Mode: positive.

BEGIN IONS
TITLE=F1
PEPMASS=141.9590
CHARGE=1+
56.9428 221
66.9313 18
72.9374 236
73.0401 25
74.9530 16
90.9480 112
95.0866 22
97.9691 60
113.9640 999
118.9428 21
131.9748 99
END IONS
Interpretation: Reads as inorganic or metal-containing ion. It comes off at 4.2 min.

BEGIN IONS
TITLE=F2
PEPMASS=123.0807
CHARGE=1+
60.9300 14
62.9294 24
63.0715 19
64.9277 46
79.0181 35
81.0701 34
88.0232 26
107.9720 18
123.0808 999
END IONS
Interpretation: Ion formula C8H11O+; adduct and structure open. Possibly formed in the source. It comes off at 4.7 min.

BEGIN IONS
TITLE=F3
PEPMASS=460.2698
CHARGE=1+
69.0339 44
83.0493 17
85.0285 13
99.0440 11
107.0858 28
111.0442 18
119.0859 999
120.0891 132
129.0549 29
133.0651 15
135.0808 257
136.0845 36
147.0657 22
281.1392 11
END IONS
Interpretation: Low-mass fragments fit 135.0808 C9H11O+, 119.0859 C9H11+. No confident formula. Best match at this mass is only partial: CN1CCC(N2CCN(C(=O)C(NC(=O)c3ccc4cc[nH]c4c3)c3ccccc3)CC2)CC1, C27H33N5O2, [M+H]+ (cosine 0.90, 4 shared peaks). It comes off at 5.1 min.

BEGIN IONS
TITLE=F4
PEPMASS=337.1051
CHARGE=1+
51.0015 34
53.0199 34
85.0649 47 C5H9O+
97.0649 115 C6H9O+
101.0600 90 C5H9O2+
113.0594 44 C6H9O2+
115.0760 125 C6H11O2+
123.0810 104 C8H11O+
337.1050 999 precursor
END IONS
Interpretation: Tentative composition C18H18NaO5+. A better scan would help confirm this. It comes off at 5.3 min.
Structure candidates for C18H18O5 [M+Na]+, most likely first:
[1-(4-methoxyphenyl)-1-oxopropan-2-yl] 2-phenoxyacetate, COc1ccc(C(=O)C(C)OC(=O)COc2ccccc2)cc1 (0.12)
4-[(E)-2-(3,4,5-trimethoxyphenyl)ethenyl]benzoic acid, COc1cc(C=Cc2ccc(C(=O)O)cc2)cc(OC)c1OC (0.04)
O=C(O)CC1COc2cc(OCCOc3ccccc3)ccc21 (0.04)
not listed (0.80)

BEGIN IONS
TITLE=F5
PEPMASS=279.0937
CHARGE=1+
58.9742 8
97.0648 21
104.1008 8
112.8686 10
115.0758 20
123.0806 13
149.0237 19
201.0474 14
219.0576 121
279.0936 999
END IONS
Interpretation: Ion formula C18H16OP+; adduct and structure open. It comes off at 4.4 min.

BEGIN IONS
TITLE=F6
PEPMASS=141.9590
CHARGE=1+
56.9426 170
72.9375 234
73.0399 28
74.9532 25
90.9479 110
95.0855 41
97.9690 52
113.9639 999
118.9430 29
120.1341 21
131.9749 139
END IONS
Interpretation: Reads as inorganic or metal-containing ion. It comes off at 5.2 min.

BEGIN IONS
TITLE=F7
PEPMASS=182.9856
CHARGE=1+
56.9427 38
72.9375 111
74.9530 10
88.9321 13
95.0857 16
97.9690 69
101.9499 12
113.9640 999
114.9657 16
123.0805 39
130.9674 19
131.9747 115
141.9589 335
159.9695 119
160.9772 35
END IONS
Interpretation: Reads as inorganic or metal-containing ion. It comes off at 3.9 min.

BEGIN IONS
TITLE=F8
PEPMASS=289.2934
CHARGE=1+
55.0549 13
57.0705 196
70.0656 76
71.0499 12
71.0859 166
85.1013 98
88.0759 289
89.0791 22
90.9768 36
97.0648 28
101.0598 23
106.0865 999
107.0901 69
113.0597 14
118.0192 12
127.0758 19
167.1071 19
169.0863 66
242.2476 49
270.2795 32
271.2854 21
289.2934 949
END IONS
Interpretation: Ion formula C17H38NO2+; adduct and structure open. What was isolated is the M+1 isotope of that ion. It comes off at 4.6 min.

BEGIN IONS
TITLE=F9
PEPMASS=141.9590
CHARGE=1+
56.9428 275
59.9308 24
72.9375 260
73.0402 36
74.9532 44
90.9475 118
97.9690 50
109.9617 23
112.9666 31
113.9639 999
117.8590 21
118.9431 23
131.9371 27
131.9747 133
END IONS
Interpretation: Reads as inorganic or metal-containing ion. It comes off at 4.9 min.

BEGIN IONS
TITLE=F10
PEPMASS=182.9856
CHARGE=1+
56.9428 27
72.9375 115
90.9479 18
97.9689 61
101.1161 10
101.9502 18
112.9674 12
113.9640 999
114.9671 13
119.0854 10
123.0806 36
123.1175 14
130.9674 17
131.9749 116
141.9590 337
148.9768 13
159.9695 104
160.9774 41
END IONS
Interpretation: Reads as inorganic or metal-containing ion. It comes off at 4.2 min.

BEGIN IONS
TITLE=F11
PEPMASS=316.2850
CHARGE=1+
57.0705 12
70.0655 97 C4H8N+
88.0759 999 C4H10NO+
89.0793 29
95.0856 15
105.0337 11
106.0865 267 C4H12NO2+
149.0599 44
149.1332 14
150.0635 58
247.0587 10
247.1559 11
255.2321 437 C16H31O2+ loss of C2H7NO
256.2365 37
316.2848 60 precursor
END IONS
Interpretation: [M+H]+ of C18H37NO3; probably N,N-bis(2-hydroxyethyl)tetradecanamide, CCCCCCCCCCCCCC(=O)N(CCO)CCO or a near isomer. Class: Fatty Acyls. It comes off at 5.2 min.
Structure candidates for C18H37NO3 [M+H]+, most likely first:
N,N-bis(2-hydroxyethyl)tetradecanamide, CCCCCCCCCCCCCC(=O)N(CCO)CCO (0.71)
not listed (0.29)

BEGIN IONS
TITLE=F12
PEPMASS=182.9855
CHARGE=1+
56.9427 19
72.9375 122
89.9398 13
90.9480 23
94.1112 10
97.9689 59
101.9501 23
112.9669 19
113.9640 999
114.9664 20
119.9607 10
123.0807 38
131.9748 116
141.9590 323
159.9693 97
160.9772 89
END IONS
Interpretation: Reads as inorganic or metal-containing ion. It comes off at 5.1 min.

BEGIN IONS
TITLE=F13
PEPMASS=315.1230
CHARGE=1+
88.0758 29
105.0337 143 C7H5O+ benzoyl
106.0371 15
149.0600 999 C9H9O2+ loss of C9H10O3
150.0634 183
255.2323 13
END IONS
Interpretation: [M+H]+ of C18H18O5, probably Diethylene glycol dibenzoate, O=C(OCCOCCOC(=O)c1ccccc1)c1ccccc1. It comes off at 5.3 min.
Structure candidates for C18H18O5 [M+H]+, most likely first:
Diethylene glycol dibenzoate, O=C(OCCOCCOC(=O)c1ccccc1)c1ccccc1 (0.84)
not listed (0.16)

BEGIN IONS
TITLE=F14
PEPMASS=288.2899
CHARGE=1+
56.0500 148 C3H6N+
57.0704 138 C4H9+
58.0656 68 C3H8N+
59.0497 66 C3H7O+
71.0857 65 C5H11+
74.0603 172 C3H8NO+
86.0602 55 C4H8NO+
88.0758 182 C4H10NO+
95.0855 71 C7H11+ loss of C10H27NO2
97.0648 127 C6H9O+ loss of C11H29NO
99.0441 62
101.0597 128 C5H9O2+ loss of C12H29N
106.0861 310 C4H12NO2+ loss of C13H26
107.0895 149
111.0439 63
113.0598 78
115.0752 59 C6H11O2+ loss of C11H27N
121.1016 69 C9H13+ loss of C8H25NO2
122.0814 233
123.0809 62
127.0757 79
139.1120 76 C9H15O+ loss of C8H23NO
145.0177 56
164.9310 72
167.1064 82
169.0862 260
242.2481 999 C15H32NO+ loss of C2H6O
243.2503 57
END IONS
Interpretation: Tentative composition C17H38NO2+. It comes off at 4.6 min.

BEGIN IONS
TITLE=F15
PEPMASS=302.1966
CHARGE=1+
57.0339 69 C3H5O+
59.0497 83 C3H7O+
69.0703 128 C5H9+
73.0653 76 C4H9O+
81.0699 134 C6H9+
95.0493 80 C6H7O+
95.0855 128 C7H11+
97.0649 645 C6H9O+
99.0442 999 C5H7O2+
99.0807 201 C6H11O+
101.0599 467 C5H9O2+
107.0858 254 C8H11+ loss of C7H17NO5
109.0654 163 C7H9O+ loss of C8H19NO4
109.1018 110 C8H13+ loss of C7H15NO5
111.0808 77 C7H11O+ loss of C8H17NO4
113.0599 325 C6H9O2+ loss of C9H19NO3
115.0755 202 C6H11O2+ loss of C9H17NO3
121.1018 111 C9H13+ loss of C6H15NO5
123.0807 330 C8H11O+ loss of C7H17NO4
123.1173 69 C9H15+ loss of C6H13NO5
125.0964 243 C8H13O+ loss of C7H15NO4
127.0756 353 C7H11O2+ loss of C8H17NO3
149.0967 101 C10H13O+ loss of C5H15NO4
157.0863 143 C8H13O3+ loss of C7H15NO2
163.0750 156 C10H11O2+ loss of C5H17NO3
163.1122 89 C11H15O+ loss of C4H13NO4
167.1070 237 C10H15O2+ loss of C5H13NO3
203.2433 75
END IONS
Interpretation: C15H28NO5+; most likely C15H24O5 as [M+NH4]+. No structure assigned. It comes off at 4.0 min.

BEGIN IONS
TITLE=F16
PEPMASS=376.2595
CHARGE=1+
57.0681 6
57.0705 42 C4H9+
63.9555 6
95.0852 8 C7H11+
99.0443 13 C5H7O2+
111.1378 6
118.0340 6
123.0808 11 C8H11O+
209.1287 46 C11H17N2O2+ loss of C10H17NO
210.1332 11
219.1140 7 C12H15N2O2+ loss of C9H19NO
251.8920 7
275.1746 12
292.2022 43 C16H26N3O2+ loss of C5H8O
293.1850 112
294.1898 34
302.1867 149 C17H24N3O2+ loss of C4H10O
303.1912 42
358.2506 25 C21H32N3O2+ loss of H2O
376.2598 999 precursor
END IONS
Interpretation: [M+H]+ of C21H33N3O3, probably CC(C)(C)C(=O)Nc1cc(NC(=O)C(C)(C)C)cc(NC(=O)C(C)(C)C)c1. It comes off at 4.9 min.
Structure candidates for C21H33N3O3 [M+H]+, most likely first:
CC(C)(C)C(=O)Nc1cc(NC(=O)C(C)(C)C)cc(NC(=O)C(C)(C)C)c1 (0.75)
not listed (0.25)

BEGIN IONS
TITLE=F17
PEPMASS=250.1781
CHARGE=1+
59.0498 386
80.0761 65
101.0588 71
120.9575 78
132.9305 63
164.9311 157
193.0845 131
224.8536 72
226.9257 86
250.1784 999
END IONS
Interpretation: Ion formula C13H25NNaO2+; adduct and structure open. This ion alone may not settle the call. It comes off at 4.3 min.

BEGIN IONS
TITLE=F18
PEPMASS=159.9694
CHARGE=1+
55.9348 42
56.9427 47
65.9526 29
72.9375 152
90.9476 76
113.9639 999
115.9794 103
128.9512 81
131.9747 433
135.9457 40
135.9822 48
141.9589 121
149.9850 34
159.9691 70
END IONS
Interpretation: Reads as inorganic or metal-containing ion. It comes off at 3.9 min.

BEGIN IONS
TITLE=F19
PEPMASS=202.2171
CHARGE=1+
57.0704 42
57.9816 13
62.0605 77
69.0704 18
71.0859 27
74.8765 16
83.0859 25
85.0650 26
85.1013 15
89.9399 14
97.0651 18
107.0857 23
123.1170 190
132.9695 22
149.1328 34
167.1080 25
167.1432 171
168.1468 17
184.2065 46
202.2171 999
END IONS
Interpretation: C12H28NO+; most likely C12H27NO as [M+H]+. No structure assigned. It comes off at 3.9 min.

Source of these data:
Mass spectrometer: Q Exactive
Run type: blank
Method: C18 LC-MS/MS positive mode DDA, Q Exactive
Dataset: phase 3 300 human teeth samples
